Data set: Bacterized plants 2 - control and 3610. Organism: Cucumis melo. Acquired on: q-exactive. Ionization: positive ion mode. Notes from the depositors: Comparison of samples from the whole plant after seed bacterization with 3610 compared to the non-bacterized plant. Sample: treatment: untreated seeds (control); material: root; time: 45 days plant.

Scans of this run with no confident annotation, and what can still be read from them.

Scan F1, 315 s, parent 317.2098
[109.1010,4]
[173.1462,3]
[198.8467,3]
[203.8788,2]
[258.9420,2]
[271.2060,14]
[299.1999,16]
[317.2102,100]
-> Ion C20H29O3+, likely [M+H]+ of C20H28O3; structure open. Estimated probability 0.87.
Fragment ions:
- 109.1010: C8H13+
- 271.2060: C19H27O+ loss of CH2O2
- 299.1999: C20H27O2+ loss of H2O
- 317.2102: C20H29O3+ precursor
Possible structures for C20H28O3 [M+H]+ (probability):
- CC(C)C1=CCC2C(=CCC3C(C)(C(=O)O)CCCC23C)C1=O, p=0.09
- C=CC1(C)CC2CCC3C(C)(C(=O)O)CCCC3(C)C2=CC1=O, p=0.08
- 7-oxo-13-epi-pimara-8,15-dien-18-oic acid, C=CC1(C)CCC2=C(C1)C(=O)CC1C(C)(C(=O)O)CCCC21C, p=0.08
- Gibberellin A12 aldehyde, C=C1CC23CC1CCC2C1(C)CCCC(C)(C(=O)O)C1C3C=O, p=0.04
- CC(C)C1=CC2=CCC3C(C)(C(=O)O)CCCC3(C)C2CC1=O, p=0.04
- none of these, p=0.67

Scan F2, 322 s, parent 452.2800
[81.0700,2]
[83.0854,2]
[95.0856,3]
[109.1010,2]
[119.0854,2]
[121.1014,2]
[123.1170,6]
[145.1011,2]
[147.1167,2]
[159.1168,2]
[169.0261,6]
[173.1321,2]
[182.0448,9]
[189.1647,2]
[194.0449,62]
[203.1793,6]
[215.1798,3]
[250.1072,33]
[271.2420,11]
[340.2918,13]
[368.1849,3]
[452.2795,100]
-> Ion formula probably C28H38NO4+. Estimated probability 0.54.
Fragment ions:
- 81.0700: C6H9+
- 95.0856: C7H11+
- 123.1170: C9H15+
- 182.0448: C8H8NO4+
- 194.0449: C9H8NO4+
- 203.1793: C15H23+
- 215.1798: C16H23+
- 250.1072: C13H16NO4+
- 271.2420: C20H31+ loss of C8H7NO4
- 368.1849: C22H26NO4+ loss of C6H12
- 452.2795: C28H38NO4+ precursor

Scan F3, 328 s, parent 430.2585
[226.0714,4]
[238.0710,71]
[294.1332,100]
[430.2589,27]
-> Ion C25H36NO5+, likely [M+H]+ of C25H35NO5; structure open. Estimated probability 0.71.
Fragment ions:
- 238.0710: C11H12NO5+ loss of C14H24
- 294.1332: C15H20NO5+ loss of C10H16
- 430.2589: C25H36NO5+ precursor

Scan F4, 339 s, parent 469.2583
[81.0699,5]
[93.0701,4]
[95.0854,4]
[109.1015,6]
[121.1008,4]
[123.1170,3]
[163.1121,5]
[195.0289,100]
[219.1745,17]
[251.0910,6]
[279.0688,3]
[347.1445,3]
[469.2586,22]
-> Ion C28H37O6+, likely [M+H]+ of C28H36O6; structure open. Likely class: Prenol lipids. Estimated probability 0.83.
Fragment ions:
- 81.0699: C6H9+
- 95.0854: C7H11+
- 109.1015: C8H13+
- 163.1121: C11H15O+
- 195.0289: C9H7O5+
- 219.1745: C15H23O+
- 251.0910: C13H15O5+
- 469.2586: C28H37O6+ precursor
Possible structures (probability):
- C=C1CCC2C(C3C1CC(=O)C3(C)C(CC(C)C)c1c(O)c(C=O)c(O)c(C=O)c1O)C2(C)C as [M+H]+, p=0.05
- Macrocarpal N, CC(=O)CCC1C(C2C(=O)CCC2(C)C(CC(C)C)c2c(O)c(C=O)c(O)c(C=O)c2O)C1(C)C as [M+H-H2O]+, p=0.05
- CC(C)CC(c1c(O)c(C=O)c(O)c(C=O)c1O)C1(C)CCC2=C(C=O)CCC3C(C21)C3(C)C as [M+H]+ (in silico), p=0.05
- Eucalyptal C, C=C1CCC(=C(C)C)C2C3Oc4c(C=O)c(O)c(C=O)c(O)c4C(CC(C)C)C3(C)CCC12O as [M+H]+, p=0.03
- none of these, p=0.82

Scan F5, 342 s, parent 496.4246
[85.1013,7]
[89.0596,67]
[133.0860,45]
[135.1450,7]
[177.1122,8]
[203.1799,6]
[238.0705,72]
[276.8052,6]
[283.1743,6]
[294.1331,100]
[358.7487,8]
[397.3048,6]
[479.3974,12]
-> Precursor loses NH3 to 479.3974. Low-mass fragments fit 133.0860 C6H13O3+, 89.0596 C4H9O2+, 85.1013 C6H13+.

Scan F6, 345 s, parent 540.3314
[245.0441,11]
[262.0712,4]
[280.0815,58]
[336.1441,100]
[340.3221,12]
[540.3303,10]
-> Formula candidates: C32H46NO6+ 0.35.

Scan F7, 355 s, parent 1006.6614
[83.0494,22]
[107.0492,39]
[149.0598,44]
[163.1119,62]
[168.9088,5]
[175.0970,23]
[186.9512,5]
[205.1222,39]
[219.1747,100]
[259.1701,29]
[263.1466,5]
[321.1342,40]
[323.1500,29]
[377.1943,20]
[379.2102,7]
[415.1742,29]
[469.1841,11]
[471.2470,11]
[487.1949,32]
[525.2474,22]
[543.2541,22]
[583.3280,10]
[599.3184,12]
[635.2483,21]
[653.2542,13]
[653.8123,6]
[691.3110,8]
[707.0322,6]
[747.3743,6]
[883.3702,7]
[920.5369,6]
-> Ion formula probably C59H92NO12+. Estimated probability 0.58.
Fragment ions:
- 83.0494: C5H7O+
- 107.0492: C7H7O+
- 149.0598: C9H9O2+
- 163.1119: C11H15O+
- 175.0970: C8H15O4+
- 205.1222: C13H17O2+
- 219.1747: C15H23O+
- 259.1701: C17H23O2+
- 321.1342: C17H21O6+
- 323.1500: C17H23O6+
- 379.2102: C21H31O6+
- 415.1742: C23H27O7+
- 469.1841: C26H29O8+
- 471.2470: C23H37NO9+•
- 487.1949: C26H31O9+
- 583.3280: C34H47O8+

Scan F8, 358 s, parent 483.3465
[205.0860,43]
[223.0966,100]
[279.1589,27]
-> Ion formula probably C31H47O4+. Likely class: Prenol lipids. Estimated probability 0.72.
Fragment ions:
- 205.0860: C12H13O3+
- 223.0966: C12H15O4+
- 279.1589: C16H23O4+

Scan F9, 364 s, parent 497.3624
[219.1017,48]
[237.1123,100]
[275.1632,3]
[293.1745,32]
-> Ion formula probably C32H49O4+. Estimated probability 0.68.
Fragment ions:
- 219.1017: C13H15O3+
- 237.1123: C13H17O4+
- 293.1745: C17H25O4+

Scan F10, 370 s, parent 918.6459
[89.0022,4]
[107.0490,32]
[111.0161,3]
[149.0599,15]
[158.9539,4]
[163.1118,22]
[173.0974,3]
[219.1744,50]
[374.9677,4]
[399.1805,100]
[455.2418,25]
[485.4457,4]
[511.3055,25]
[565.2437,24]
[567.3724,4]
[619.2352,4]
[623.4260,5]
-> Low-mass fragments fit 163.1118 C11H15O+, 107.0490 C7H7O+.

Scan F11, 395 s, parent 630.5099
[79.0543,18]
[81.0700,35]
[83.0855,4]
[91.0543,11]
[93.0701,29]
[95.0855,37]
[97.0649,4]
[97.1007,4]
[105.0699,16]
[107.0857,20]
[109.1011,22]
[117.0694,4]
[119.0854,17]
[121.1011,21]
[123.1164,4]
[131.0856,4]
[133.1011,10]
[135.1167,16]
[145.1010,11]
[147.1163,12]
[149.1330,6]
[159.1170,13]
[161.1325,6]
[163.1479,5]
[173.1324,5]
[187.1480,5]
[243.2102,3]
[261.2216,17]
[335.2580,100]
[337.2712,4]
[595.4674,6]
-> Ion formula probably C39H68NO5+.
Fragment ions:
- 79.0543: C6H7+
- 81.0700: C6H9+
- 91.0543: C7H7+
- 93.0701: C7H9+
- 95.0855: C7H11+
- 97.0649: C6H9O+
- 105.0699: C8H9+
- 107.0857: C8H11+
- 109.1011: C8H13+
- 117.0694: C9H9+
- 119.0854: C9H11+
- 121.1011: C9H13+
- 131.0856: C10H11+
- 133.1011: C10H13+
- 135.1167: C10H15+
- 145.1010: C11H13+
- 147.1163: C11H15+
- 149.1330: C11H17+
- 159.1170: C12H15+
- 161.1325: C12H17+
- 163.1479: C12H19+
- 173.1324: C13H17+
- 187.1480: C14H19+
- 261.2216: C18H29O+
- 335.2580: C21H35O3+

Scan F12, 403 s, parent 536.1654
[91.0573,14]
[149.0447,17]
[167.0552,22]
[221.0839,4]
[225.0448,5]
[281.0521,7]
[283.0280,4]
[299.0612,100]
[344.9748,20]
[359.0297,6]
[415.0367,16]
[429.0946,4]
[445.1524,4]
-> Reads as siloxane background ion. Estimated probability 0.95.

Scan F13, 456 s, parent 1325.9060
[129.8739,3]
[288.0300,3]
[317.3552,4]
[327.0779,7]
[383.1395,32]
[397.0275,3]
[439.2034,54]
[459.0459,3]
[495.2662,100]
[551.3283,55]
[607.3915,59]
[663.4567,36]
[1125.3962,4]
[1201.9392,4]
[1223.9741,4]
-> Tentatively Tris(2,4-di-tert-butylphenyl)phosphate, CC(C)(C)c1ccc(OP(=O)(Oc2ccc(C(C)(C)C)cc2C(C)(C)C)Oc2ccc(C(C)(C)C)cc2C(C)(C)C)c(C(C)(C)C)c1 (C42H63O4P, [2M+H]+). This ion alone may not settle the call. Estimated probability 0.59.
Fragment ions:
- 327.0779: C18H16O4P+
- 439.2034: C26H32O4P+
- 495.2662: C30H40O4P+

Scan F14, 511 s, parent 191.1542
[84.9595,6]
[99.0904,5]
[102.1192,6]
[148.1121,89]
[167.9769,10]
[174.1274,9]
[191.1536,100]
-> Ion formula probably C12H19N2+. Estimated probability 0.62.
Fragment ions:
- 148.1121: C10H14N+ loss of C2H5N
- 174.1274: C12H16N+ loss of NH3
- 191.1536: C12H19N2+ precursor

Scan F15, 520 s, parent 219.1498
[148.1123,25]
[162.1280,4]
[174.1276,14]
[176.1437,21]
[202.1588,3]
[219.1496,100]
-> Ion C13H19N2O+, likely [M+H]+ of C13H18N2O; structure open. Estimated probability 0.72.
Fragment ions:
- 148.1123: C10H14N+ loss of C3H5NO
- 162.1280: C11H16N+ loss of C2H3NO
- 174.1276: C12H16N+ loss of CH3NO
- 176.1437: C12H18N+ loss of HNCO
- 219.1496: C13H19N2O+ precursor
